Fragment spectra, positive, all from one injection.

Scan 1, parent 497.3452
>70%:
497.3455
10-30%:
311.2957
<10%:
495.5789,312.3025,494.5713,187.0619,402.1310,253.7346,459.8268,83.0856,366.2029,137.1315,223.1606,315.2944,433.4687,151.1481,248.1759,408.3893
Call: Ion formula probably C26H50NaO7+. Another ion of the same compound would help confirm this. RT = 482 s

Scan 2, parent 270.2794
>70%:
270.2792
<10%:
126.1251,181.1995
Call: The ion is C17H36NO+. This scan alone may not settle the call. RT = 483 s

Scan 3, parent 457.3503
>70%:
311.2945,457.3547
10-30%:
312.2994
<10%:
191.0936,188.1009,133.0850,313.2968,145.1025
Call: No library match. No formula scored well. RT = 483 s

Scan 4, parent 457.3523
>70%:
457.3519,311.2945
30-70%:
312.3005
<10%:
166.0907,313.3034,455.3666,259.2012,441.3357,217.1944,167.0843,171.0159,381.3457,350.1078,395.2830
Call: Ion formula probably C26H49O6+. This scan alone may not settle the call. RT = 484 s

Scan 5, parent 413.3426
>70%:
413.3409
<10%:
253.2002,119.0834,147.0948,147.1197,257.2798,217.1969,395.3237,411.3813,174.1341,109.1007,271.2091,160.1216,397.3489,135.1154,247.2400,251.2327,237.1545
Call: Ion formula probably C28H45O2+. This scan alone may not settle the call. RT = 486 s

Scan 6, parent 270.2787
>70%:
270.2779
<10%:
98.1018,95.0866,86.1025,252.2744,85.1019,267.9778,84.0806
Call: Ion formula probably C17H36NO+. RT = 488 s

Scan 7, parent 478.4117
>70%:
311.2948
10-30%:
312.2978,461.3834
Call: The ion is C26H56NO6+. Some main peaks are unassigned, so the spectrum may be mixed. RT = 489 s

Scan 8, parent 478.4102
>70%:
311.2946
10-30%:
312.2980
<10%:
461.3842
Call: The ion is C26H56NO6+. Some main peaks are unassigned, so the spectrum may be mixed. RT = 490 s

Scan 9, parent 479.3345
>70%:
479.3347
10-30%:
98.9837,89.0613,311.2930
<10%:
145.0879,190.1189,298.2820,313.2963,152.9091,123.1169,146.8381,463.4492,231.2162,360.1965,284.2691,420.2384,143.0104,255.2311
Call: Ion formula probably C26H48NaO6+. Another ion of the same compound would help confirm this. RT = 495 s

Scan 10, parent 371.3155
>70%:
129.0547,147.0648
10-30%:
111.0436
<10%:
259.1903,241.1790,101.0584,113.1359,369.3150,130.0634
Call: [M+H]+ of C22H42O4; best candidate, uncertain: Di(2-ethylhexyl) adipate, CCCCC(CC)COC(=O)CCCCC(=O)OCC(CC)CCCC. RT = 499 s.
Ranked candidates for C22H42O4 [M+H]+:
Di(2-ethylhexyl) adipate, CCCCC(CC)COC(=O)CCCCC(=O)OCC(CC)CCCC 69%
bis(2,2,4-trimethylpentyl) hexanedioate, CC(C)CC(C)(C)COC(=O)CCCCC(=O)OCC(C)(C)CC(C)C 5%
Dioctyl adipate, CCCCCCCCOC(=O)CCCCC(=O)OCCCCCCCC 4%
none of these 22%

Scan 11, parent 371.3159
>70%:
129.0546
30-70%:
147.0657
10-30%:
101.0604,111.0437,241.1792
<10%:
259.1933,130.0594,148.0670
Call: [M+H]+ of C22H42O4, probably Di(2-ethylhexyl) adipate, CCCCC(CC)COC(=O)CCCCC(=O)OCC(CC)CCCC. Likely class: Fatty Acyls. RT = 500 s.
Ranked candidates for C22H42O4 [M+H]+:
Di(2-ethylhexyl) adipate, CCCCC(CC)COC(=O)CCCCC(=O)OCC(CC)CCCC 71%
bis(2,2,4-trimethylpentyl) hexanedioate, CC(C)CC(C)(C)COC(=O)CCCCC(=O)OCC(C)(C)CC(C)C 5%
Dioctyl adipate, CCCCCCCCOC(=O)CCCCC(=O)OCCCCCCCC 4%
none of these 20%

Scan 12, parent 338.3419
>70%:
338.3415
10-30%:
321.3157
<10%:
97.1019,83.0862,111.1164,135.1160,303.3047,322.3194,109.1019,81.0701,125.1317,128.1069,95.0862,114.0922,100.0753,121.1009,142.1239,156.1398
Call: A weak lead: FA 22:1 amide, C22H43NO, [M+H]+. RT = 502 s

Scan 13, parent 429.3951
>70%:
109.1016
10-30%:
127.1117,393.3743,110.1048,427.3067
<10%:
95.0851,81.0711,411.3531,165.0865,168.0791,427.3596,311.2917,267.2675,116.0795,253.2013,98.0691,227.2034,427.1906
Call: The ion is C26H53O4+. This scan alone may not settle the call. RT = 503 s

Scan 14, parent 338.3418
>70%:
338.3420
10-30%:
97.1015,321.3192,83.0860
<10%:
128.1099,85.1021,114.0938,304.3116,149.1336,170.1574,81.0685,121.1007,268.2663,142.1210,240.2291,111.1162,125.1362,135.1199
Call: Probably FA 22:1 amide, C22H43NO, as [M+H]+. RT = 503 s

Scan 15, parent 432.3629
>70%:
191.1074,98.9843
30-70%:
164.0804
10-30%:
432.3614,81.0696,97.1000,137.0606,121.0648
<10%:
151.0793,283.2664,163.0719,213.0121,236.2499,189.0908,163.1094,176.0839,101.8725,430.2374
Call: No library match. No formula scored well. Small ions: 121.0648 C8H9O+, 81.0696 C6H9+. RT = 504 s

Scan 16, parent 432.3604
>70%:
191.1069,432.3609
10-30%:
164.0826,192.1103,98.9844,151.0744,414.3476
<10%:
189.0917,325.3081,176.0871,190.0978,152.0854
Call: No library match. Tentative formulas, best first: C24H51NO3P+ 0.24. RT = 506 s

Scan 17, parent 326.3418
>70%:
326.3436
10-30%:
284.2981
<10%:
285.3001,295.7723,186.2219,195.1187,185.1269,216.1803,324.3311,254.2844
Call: The ion is C21H44NO+. This scan alone may not settle the call. RT = 506 s

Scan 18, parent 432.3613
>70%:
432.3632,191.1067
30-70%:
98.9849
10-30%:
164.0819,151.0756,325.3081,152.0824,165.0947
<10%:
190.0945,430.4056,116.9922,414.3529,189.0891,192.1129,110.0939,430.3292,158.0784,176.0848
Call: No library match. No formula scored well. Small ions: 152.0824 C7H10N3O+, 151.0756 C9H11O2+. RT = 506 s

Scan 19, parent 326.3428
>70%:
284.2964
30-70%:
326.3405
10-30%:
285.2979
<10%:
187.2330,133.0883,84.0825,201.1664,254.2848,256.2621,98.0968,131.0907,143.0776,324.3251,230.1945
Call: Ion formula probably C21H44NO+. This scan alone may not settle the call. RT = 507 s

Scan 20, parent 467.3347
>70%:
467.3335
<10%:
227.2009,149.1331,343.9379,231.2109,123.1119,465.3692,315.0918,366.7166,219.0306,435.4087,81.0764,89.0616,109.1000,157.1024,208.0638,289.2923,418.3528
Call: Ion formula probably C25H48NaO6+. Another ion of the same compound would help confirm this. RT = 509 s

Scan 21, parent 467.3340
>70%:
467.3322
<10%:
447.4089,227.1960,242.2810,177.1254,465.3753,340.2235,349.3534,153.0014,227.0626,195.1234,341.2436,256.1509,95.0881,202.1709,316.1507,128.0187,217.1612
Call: Ion formula probably C25H48NaO6+. Another ion of the same compound would help confirm this. RT = 510 s

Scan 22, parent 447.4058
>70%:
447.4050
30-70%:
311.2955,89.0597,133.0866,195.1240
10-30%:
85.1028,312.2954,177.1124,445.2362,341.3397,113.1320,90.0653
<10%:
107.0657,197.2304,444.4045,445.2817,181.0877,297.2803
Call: Ion formula probably C26H55O5+. May be an in-source fragment. RT = 510 s

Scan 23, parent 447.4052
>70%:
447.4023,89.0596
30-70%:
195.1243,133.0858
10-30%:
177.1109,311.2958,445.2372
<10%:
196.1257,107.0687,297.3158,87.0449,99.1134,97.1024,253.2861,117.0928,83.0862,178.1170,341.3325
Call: Ion formula probably C26H55O5+. This scan alone may not settle the call. RT = 511 s

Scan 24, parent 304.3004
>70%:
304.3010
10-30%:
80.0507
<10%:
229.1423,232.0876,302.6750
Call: Ion formula probably C21H38N+. RT = 511 s

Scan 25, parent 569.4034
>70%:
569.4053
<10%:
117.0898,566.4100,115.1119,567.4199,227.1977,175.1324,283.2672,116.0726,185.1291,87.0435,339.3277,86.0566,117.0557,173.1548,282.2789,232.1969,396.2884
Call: Ion formula probably C30H58NaO8+. This scan alone may not settle the call. RT = 511 s

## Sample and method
Source: Homo sapiens
Acquired on: maXis impact HD
Preparation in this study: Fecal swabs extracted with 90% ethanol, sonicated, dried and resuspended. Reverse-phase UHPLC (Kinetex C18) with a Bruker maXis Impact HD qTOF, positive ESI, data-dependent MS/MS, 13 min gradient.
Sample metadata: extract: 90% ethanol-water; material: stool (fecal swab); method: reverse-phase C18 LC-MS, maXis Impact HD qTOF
Study: American Gut Phase 1 - Metabolomics
